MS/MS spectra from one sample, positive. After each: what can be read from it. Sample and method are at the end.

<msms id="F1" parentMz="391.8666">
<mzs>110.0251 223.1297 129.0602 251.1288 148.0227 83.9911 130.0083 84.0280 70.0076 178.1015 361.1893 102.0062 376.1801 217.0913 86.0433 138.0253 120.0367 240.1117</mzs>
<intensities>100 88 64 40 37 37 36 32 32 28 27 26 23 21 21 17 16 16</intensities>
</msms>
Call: No annotation. It comes off at 141 s.

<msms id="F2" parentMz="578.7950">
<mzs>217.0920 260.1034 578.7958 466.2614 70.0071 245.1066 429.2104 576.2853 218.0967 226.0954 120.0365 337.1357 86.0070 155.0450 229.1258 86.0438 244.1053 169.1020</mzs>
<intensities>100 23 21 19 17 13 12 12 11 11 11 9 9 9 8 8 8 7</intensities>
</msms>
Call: Not annotated. It comes off at 149 s.

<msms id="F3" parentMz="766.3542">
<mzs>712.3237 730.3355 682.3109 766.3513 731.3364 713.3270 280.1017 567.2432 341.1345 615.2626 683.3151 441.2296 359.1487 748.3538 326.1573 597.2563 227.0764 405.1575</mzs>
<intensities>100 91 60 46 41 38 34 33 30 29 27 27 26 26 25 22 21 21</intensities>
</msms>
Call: Precursor loses 3 H2O to 712.3237. It comes off at 158 s.

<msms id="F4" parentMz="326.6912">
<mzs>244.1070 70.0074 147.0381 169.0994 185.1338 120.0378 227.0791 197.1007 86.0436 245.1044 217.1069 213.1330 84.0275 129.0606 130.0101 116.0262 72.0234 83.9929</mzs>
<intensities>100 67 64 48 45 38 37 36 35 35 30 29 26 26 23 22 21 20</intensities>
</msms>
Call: No annotation. It comes off at 171 s.

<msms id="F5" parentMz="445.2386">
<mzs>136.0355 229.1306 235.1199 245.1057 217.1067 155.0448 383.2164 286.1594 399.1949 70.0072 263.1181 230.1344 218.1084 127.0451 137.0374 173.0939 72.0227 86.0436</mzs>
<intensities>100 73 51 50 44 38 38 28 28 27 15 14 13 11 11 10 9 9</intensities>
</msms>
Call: Precursor loses C2H6O to 399.1949. It comes off at 207 s.

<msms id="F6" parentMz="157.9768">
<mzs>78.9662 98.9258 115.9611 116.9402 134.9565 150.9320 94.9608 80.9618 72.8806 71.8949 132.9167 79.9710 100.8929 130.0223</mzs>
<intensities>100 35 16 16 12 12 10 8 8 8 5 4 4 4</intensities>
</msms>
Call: Likely inorganic or metal-containing ion. Confidence 0.80. It comes off at 253 s.

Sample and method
Mass spectrometer: impact HD
Sample: setting: anaerobic; treatment: coffee extract; run type: medium control; extract: 50% methanol-water; time: 48 h; medium: diluted BHI
Dataset: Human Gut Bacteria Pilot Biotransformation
Tags: Anaerobic bacteria, human gut microbiome
